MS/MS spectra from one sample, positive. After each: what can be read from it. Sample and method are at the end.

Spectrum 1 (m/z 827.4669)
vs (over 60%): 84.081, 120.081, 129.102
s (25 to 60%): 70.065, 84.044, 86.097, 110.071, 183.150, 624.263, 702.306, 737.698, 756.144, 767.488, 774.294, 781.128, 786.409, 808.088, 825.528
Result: Formula: undetermined. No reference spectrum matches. The spectrum may be mixed. Observed at 6.8 min. CE 15.

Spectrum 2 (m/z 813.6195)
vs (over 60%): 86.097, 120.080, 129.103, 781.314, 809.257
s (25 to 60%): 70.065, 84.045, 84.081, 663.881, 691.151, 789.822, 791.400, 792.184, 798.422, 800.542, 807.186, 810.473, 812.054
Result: Composition C46H87NO8P+; not identified further. The selected precursor is its M+1 isotope peak. The spectrum may be mixed. Observed at 6.8 min. CE 15.

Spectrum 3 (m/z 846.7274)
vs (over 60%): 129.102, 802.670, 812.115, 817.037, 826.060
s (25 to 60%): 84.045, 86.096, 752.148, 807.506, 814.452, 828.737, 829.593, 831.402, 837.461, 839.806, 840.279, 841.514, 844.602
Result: Reads as multiply charged ion. This ion alone may not settle the call. Confidence 0.90. The spectrum may be mixed. Observed at 6.8 min. CE 15.

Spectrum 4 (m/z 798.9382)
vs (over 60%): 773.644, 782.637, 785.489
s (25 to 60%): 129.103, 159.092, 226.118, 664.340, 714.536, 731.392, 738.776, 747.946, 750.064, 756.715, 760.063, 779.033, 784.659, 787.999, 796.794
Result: Formula: undetermined. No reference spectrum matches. The spectrum may be mixed. Observed at 7.0 min. CE 15.

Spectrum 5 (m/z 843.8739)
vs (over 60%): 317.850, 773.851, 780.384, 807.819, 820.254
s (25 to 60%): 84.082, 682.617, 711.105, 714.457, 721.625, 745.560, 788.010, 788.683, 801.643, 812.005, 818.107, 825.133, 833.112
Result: Formula: undetermined. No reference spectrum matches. The spectrum may be mixed. Observed at 7.0 min. CE 15.

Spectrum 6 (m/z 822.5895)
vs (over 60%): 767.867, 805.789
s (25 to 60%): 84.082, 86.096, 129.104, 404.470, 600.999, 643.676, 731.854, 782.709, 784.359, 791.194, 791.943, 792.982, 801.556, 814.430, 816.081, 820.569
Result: Formula: undetermined. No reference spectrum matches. The spectrum may be mixed. Observed at 7.0 min. CE 15.

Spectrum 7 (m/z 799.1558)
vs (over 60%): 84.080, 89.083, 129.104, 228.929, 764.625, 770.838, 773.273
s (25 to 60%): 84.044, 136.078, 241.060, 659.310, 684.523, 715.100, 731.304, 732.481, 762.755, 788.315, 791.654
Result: Formula: undetermined. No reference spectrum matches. The spectrum may be mixed. Observed at 7.1 min. CE 15.

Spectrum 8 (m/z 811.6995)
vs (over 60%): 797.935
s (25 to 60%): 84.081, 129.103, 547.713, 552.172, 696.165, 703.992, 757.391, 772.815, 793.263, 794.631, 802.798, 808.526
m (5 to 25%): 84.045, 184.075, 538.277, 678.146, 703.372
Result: Formula: undetermined. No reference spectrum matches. The spectrum may be mixed. Observed at 7.1 min. CE 15.

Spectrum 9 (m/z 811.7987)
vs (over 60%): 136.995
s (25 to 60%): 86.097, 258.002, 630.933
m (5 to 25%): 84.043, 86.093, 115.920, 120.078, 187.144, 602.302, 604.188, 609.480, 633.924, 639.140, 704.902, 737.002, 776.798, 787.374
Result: Formula: undetermined. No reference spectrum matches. The spectrum may be mixed. Observed at 7.3 min. CE 15.

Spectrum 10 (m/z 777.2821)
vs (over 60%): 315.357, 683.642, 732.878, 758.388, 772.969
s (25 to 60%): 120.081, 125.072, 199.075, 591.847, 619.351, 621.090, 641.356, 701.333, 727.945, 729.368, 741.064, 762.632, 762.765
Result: Formula: undetermined. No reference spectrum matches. The spectrum may be mixed. Observed at 7.4 min. CE 15.

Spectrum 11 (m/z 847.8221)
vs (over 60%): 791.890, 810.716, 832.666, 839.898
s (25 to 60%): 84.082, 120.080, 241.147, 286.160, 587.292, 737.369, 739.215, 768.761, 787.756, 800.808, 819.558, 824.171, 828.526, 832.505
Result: Formula: undetermined. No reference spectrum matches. The spectrum may be mixed. Observed at 7.6 min. CE 15.

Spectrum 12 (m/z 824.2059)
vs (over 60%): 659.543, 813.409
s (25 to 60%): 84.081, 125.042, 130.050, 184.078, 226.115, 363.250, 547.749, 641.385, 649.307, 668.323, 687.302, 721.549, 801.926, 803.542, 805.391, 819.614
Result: Formula: undetermined. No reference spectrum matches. The spectrum may be mixed. Observed at 7.6 min. CE 15.

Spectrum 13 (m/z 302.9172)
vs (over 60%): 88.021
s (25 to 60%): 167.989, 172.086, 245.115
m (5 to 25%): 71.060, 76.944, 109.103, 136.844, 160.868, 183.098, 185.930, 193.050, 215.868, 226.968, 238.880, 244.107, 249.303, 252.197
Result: Formula: undetermined. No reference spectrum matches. Observed at 8.2 min. CE 15.

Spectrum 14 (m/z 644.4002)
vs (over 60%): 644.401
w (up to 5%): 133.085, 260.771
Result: Reads as multiply charged ion. This ion alone may not settle the call. Confidence 0.90. The spectrum may be mixed. Observed at 8.2 min. CE 15.

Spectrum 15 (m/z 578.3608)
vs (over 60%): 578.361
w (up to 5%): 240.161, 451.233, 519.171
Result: Reads as multiply charged ion. This ion alone may not settle the call. Confidence 0.90. The spectrum may be mixed. Observed at 8.4 min. CE 15.

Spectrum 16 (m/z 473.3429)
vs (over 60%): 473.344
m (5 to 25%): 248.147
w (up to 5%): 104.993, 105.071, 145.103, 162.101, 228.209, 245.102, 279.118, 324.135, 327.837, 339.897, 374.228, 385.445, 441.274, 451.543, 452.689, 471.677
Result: Formula: undetermined. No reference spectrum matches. Observed at 9.6 min. CE 15.

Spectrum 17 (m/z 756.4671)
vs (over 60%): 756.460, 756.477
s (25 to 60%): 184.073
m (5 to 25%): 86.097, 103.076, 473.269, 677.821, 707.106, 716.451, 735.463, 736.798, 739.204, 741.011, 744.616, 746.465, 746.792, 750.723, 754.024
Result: Formula: undetermined. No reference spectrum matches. The spectrum may be mixed. Observed at 9.6 min. CE 15.

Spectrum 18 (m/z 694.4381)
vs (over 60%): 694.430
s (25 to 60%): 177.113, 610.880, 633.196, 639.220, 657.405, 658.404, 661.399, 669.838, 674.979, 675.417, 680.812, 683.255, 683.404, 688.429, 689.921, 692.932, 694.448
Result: Reads as multiply charged ion. This ion alone may not settle the call. Confidence 0.90. The spectrum may be mixed. Observed at 9.8 min. CE 15.

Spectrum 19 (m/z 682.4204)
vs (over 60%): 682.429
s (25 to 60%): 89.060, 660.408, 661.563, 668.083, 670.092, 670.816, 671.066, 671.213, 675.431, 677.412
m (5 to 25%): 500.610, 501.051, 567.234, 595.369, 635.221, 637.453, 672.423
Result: Reads as multiply charged ion. This ion alone may not settle the call. Confidence 0.90. The spectrum may be mixed. Observed at 10.8 min. CE 15.

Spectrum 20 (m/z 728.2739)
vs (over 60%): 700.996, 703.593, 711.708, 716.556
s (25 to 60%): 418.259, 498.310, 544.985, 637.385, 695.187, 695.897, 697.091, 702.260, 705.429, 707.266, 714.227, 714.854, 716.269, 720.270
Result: Best ion formula, uncertain: C33H46NO17+. The spectrum may be mixed. Observed at 11.0 min. CE 15.

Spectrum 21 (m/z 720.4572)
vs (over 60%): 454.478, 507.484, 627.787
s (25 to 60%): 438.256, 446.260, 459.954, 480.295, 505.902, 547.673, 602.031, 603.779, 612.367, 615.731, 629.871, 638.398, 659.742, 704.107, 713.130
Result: Formula: undetermined. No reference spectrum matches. The spectrum may be mixed. Observed at 12.8 min. CE 15.

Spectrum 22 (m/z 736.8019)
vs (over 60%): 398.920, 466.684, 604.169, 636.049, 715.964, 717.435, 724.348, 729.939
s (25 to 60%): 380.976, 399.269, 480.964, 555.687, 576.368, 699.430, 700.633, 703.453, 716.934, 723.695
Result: Formula: undetermined. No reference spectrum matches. The spectrum may be mixed. Observed at 13.1 min. CE 15.

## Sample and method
Mass spectrometer: Waters SYNAPT G2-S
